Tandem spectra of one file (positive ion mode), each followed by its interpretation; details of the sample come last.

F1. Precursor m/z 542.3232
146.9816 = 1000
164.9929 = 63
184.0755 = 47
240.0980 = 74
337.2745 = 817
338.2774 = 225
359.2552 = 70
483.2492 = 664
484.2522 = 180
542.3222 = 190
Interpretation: Ion C26H50NNaO7P+, likely [M+Na]+ of C26H50NO7P; structure open. Class: Glycerophospholipids. Estimated probability 0.99. Observed at 407 s.
Assigned peaks: 146.9816 = C2H5NaO4P+; 164.9929 = C2H7NaO5P+; 184.0755 = C12H10NO+; 337.2745 = C21H37O3+; 359.2552 = C21H36NaO3+; 483.2492 = C23H41NaO7P+ (loss of C3H9N); 542.3222 = precursor

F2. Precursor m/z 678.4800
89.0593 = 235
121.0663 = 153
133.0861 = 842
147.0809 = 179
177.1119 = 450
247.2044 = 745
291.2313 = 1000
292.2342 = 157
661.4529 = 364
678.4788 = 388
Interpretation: [M+NH4]+ of C35H64O11; a weak lead is CCCCCCCCCc1ccc(OCCOCCOCCOCCOCCOCCOCCOCCOCCOCCO)cc1 or something close to it. Estimated probability 0.50. Observed at 459 s.
Assigned peaks: 89.0593 = C4H9O2+; 133.0861 = C6H13O3+; 147.0809 = C10H11O+; 177.1119 = C8H17O4+; 247.2044 = C17H27O+; 291.2313 = C19H31O2+; 661.4529 = C35H65O11+ (loss of NH3); 678.4788 = precursor
Chance of each structure for C35H64O11 [M+NH4]+: CCCCCCCCCc1ccc(OCCOCCOCCOCCOCCOCCOCCOCCOCCOCCO)cc1: 0.27; CCCCCCC(C)(C)c1ccc(OCCOCCOCCOCCOCCOCCOCCOCCOCCOCCO)cc1: 0.16; CC(C)CC(C)CC(C)c1ccc(OCCOCCOCCOCCOCCOCCOCCOCCOCCOCCO)cc1: 0.04; not listed: 0.53

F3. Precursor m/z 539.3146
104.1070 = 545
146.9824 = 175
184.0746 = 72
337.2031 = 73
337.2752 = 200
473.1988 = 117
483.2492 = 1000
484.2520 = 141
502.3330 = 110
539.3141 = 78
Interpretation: Mass differences fit C4H8 to 483.2492. By mass alone: 104.1070 C5H14NO+. Often a marker: 104.1070 (choline); isomers are possible. Observed at 414 s.

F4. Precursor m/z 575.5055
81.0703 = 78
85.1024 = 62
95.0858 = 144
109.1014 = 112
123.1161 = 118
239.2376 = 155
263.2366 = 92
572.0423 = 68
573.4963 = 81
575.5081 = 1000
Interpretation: Tentative composition C37H67O4+. Estimated probability 0.56. Observed at 625 s.
Assigned peaks: 81.0703 = C6H9+; 95.0858 = C7H11+; 109.1014 = C8H13+; 123.1161 = C9H15+; 239.2376 = C16H31O+; 263.2366 = C18H31O+; 575.5081 = precursor

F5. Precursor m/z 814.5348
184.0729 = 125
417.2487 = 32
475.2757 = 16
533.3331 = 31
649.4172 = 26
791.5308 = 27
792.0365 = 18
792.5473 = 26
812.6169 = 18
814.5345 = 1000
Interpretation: Tentative composition C45H78NNaO8P+. Another ion of the same compound would help confirm this. Observed at 640 s.

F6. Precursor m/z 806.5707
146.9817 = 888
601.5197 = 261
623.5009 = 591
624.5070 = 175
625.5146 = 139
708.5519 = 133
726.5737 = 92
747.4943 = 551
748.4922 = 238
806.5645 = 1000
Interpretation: Tentative composition C44H82NNaO8P+. Class: Glycerophospholipids. Estimated probability 0.74. Observed at 529 s.
Assigned peaks: 146.9817 = C2H5NaO4P+; 747.4943 = C41H73NaO8P+ (loss of C3H9N); 748.4922 = C40H72NNaO8P+ (loss of C4H10); 806.5645 = precursor

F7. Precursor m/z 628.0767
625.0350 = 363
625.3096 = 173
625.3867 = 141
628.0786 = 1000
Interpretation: Reads as inorganic or metal-containing ion. This scan alone may not settle the call. Estimated probability 0.77. Observed at 680 s.

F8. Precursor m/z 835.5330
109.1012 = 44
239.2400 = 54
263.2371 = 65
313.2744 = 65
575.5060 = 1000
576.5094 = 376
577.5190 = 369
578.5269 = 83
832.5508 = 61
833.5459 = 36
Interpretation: Tentatively the lipid PI 34:2 (C43H79O13P, [M+H]+). Estimated probability 0.63. Observed at 526 s.
Assigned peaks: 109.1012 = C8H13+; 263.2371 = C18H31O+; 313.2744 = C19H37O3+; 575.5060 = C37H67O4+; 577.5190 = C37H69O4+

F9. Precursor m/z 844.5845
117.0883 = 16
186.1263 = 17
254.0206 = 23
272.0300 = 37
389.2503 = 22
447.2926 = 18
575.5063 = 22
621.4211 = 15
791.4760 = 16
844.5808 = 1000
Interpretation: Ion C49H83NO8P+, likely [M+H]+ of C49H82NO8P; structure open. This scan alone may not settle the call. Estimated probability 0.71. Observed at 631 s.
Assigned peaks: 254.0206 = C10H9NO5P+; 272.0300 = C10H11NO6P+; 389.2503 = C27H33O2+; 844.5808 = precursor

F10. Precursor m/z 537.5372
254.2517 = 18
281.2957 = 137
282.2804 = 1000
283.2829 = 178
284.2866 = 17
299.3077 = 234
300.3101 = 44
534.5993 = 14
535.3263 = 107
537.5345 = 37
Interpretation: [M+H]+ of C34H68N2O2; a weak lead is N-[2-(hexadecanoylamino)ethyl]hexadecanamide, CCCCCCCCCCCCCCCC(=O)NCCNC(=O)CCCCCCCCCCCCCCC or something close to it. Estimated probability 0.68. Observed at 722 s.
Assigned peaks: 281.2957 = C18H37N2+; 282.2804 = C18H36NO+; 299.3077 = C18H39N2O+; 537.5345 = precursor
Chance of each structure for C34H68N2O2 [M+H]+: N-[2-(hexadecanoylamino)ethyl]hexadecanamide, CCCCCCCCCCCCCCCC(=O)NCCNC(=O)CCCCCCCCCCCCCCC: 0.68; not listed: 0.32

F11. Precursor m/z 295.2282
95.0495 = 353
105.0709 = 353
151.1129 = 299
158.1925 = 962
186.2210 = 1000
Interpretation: Tentative composition C18H31O3+. This scan alone may not settle the call. Much of the strong signal is not assigned to this ion. Observed at 443 s.

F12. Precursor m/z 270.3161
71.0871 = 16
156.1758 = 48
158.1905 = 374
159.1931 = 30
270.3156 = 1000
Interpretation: [M]+ of C18H40N, probably Dimethyldioctylammonium, CCCCCCCC[N+](C)(C)CCCCCCCC. Estimated probability 0.83. Observed at 403 s.
Assigned peaks: 156.1758 = C10H22N+; 158.1905 = C10H24N+; 270.3156 = precursor
Chance of each structure for C18H40N [M]+: Dimethyldioctylammonium, CCCCCCCC[N+](C)(C)CCCCCCCC: 0.83; not listed: 0.17

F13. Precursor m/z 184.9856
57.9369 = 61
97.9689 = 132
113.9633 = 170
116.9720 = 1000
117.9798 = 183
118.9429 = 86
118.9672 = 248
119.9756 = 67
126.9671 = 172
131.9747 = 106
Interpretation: Reads as inorganic or metal-containing ion. Estimated probability 0.80. Observed at 795 s.

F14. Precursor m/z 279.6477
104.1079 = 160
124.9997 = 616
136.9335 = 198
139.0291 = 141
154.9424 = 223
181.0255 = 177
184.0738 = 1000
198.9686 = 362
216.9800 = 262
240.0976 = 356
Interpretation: No confident match or formula. Observed at 407 s.

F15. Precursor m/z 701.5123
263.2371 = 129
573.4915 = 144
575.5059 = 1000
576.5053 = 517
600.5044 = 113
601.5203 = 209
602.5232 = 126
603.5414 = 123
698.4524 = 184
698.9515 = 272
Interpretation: Ion C39H74O8P+, likely [M+H]+ of C39H73O8P; structure open. Estimated probability 0.87. Observed at 607 s.
Assigned peaks: 263.2371 = C18H31O+; 573.4915 = C37H65O4+; 575.5059 = C37H67O4+; 601.5203 = C39H69O4+ (loss of H5O4P); 602.5232 = C39H70O4+•
Chance of each structure for C39H73O8P [M+H]+: 1-palmitoyl-2-linoleoyl-glycero-3-phosphoethanol, CCCCCC=CCC=CCCCCCCCC(=O)OC(COC(=O)CCCCCCCCCCCCCCC)COP(=O)(O)OCC: 0.30; CCCCCC=CCC=CCCCCCCCC(=O)OCC(COP(=O)(O)OCC)OC(=O)CCCCCCCCCCCCCCC: 0.11; CCCCCC=CCC=CCCCCCCCC(=O)OC(COC(=O)C(C)CCCCCCCCCCCCC)COP(=O)(O)OCC: 0.04; not listed: 0.55

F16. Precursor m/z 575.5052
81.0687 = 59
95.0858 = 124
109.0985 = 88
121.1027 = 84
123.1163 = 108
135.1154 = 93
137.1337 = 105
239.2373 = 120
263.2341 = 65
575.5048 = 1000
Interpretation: Tentative composition C37H67O4+. This spectrum alone may not be enough to confirm it. Estimated probability 0.52. Observed at 592 s.
Assigned peaks: 95.0858 = C7H11+; 123.1163 = C9H15+; 137.1337 = C10H17+; 239.2373 = C16H31O+; 575.5048 = precursor

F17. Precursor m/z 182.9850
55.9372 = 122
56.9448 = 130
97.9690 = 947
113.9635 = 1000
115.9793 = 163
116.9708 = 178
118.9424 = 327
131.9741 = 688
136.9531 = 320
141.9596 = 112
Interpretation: Reads as inorganic or metal-containing ion. Estimated probability 0.80. Observed at 806 s.

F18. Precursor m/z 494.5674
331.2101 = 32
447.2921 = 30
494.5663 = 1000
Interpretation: Tentative composition C34H72N+. This scan alone may not settle the call. Observed at 476 s.

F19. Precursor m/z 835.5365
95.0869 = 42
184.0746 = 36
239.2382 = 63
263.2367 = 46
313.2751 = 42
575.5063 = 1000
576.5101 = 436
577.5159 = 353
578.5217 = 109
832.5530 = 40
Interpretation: Tentatively the lipid PI 34:2 (C43H79O13P, [M+H]+). Estimated probability 0.64. Observed at 524 s.
Assigned peaks: 239.2382 = C16H31O+; 263.2367 = C18H31O+; 313.2751 = C19H37O3+; 575.5063 = C37H67O4+; 577.5159 = C37H69O4+

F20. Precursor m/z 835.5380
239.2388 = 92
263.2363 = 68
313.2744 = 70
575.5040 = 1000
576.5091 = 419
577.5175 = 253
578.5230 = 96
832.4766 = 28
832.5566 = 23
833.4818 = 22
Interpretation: Tentatively the lipid PI 34:2 (C43H79O13P, [M+H]+). Estimated probability 0.63. Observed at 482 s.
Assigned peaks: 263.2363 = C18H31O+; 313.2744 = C19H37O3+; 575.5040 = C37H67O4+; 577.5175 = C37H69O4+

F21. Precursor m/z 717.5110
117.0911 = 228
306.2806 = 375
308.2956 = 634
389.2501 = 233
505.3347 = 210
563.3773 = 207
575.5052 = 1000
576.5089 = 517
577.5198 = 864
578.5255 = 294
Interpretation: Tentative composition C39H74O9P+. This scan alone may not settle the call. Estimated probability 0.66. Observed at 586 s.
Assigned peaks: 117.0911 = C6H13O2+; 389.2501 = C27H33O2+; 575.5052 = C37H67O4+; 576.5089 = C37H68O4+•; 577.5198 = C37H69O4+
Chance of each structure for C39H73O9P [M+H]+: Phosphatidyl ethanol, CCCCCCC=CCCCCCCCC(=O)OC(COC(=O)CCCCCCCC=CCCCCCCCC)COP(=O)(O)OCCO: 0.19; CCCCCCC=CCCCCCCCCCC(=O)OC(COC(=O)CCCCCCCC=CCCCCCC)COP(=O)(O)OCCO: 0.17; not listed: 0.64

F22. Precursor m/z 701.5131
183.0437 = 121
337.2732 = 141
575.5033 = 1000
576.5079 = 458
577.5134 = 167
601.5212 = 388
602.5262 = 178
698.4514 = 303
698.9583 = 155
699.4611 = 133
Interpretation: Ion C39H74O8P+, likely [M+H]+ of C39H73O8P; structure open. Estimated probability 0.87. Observed at 609 s.
Assigned peaks: 183.0437 = C12H7O2+; 337.2732 = C21H37O3+; 575.5033 = C37H67O4+; 601.5212 = C39H69O4+ (loss of H5O4P)
Chance of each structure for C39H73O8P [M+H]+: 1-palmitoyl-2-linoleoyl-glycero-3-phosphoethanol, CCCCCC=CCC=CCCCCCCCC(=O)OC(COC(=O)CCCCCCCCCCCCCCC)COP(=O)(O)OCC: 0.30; CCCCCC=CCC=CCCCCCCCC(=O)OCC(COP(=O)(O)OCC)OC(=O)CCCCCCCCCCCCCCC: 0.11; CCCCCC=CCC=CCCCCCCCC(=O)OC(COC(=O)C(C)CCCCCCCCCCCCC)COP(=O)(O)OCC: 0.04; not listed: 0.55

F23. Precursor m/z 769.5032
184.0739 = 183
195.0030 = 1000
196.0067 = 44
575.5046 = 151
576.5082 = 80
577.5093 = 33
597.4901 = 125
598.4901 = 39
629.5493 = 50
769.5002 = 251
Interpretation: Ion C40H75NaO10P+, likely [M+Na]+ of C40H75O10P; structure open. Class: Glycerophospholipids. Estimated probability 0.86. Observed at 596 s.
Assigned peaks: 184.0739 = C9H12O4+•; 195.0030 = C3H9NaO6P+; 597.4901 = C39H65O4+; 629.5493 = C39H74NaO4+; 769.5002 = precursor

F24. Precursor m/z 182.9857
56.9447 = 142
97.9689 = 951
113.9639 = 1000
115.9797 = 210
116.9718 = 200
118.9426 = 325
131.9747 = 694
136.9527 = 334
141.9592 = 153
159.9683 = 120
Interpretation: Reads as inorganic or metal-containing ion. Estimated probability 0.80. Observed at 803 s.

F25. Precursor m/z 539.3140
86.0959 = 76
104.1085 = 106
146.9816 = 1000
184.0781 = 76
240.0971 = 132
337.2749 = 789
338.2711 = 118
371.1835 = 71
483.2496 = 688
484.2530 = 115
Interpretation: Mass differences fit C4H8 to 483.2496. By mass alone: 86.0959 C5H12N+. Observed at 407 s.

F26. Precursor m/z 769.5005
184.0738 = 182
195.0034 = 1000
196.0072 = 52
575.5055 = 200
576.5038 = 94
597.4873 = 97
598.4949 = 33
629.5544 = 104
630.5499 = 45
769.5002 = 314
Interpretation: Ion C40H75NaO10P+, likely [M+Na]+ of C40H75O10P; structure open. Estimated probability 0.85. Observed at 594 s.
Assigned peaks: 184.0738 = C9H12O4+•; 195.0034 = C3H9NaO6P+; 575.5055 = C37H67O4+; 769.5002 = precursor

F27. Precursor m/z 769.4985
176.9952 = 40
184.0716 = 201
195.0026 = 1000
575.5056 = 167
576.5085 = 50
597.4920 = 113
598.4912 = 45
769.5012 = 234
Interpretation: Tentative composition C40H75NaO10P+. Observed at 661 s.
Assigned peaks: 195.0026 = C3H9NaO6P+; 575.5056 = C37H67O4+; 597.4920 = C39H65O4+; 769.5012 = precursor

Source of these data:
Source given for the study: food metagenome
Instrument: maXis
Run details: setting: solid material, frozen; extract: ethanol-water (19:1); method: C18 reverse phase UHPLC, ESI positive, Bruker maXis impact HD; material: Pizza_cheese_from_restaurant_or_fast_food_NS_as_to_type_of_crust; food category: food_source_complex
Dataset: GFOP - Food - Beverage - Data set 1
Keywords: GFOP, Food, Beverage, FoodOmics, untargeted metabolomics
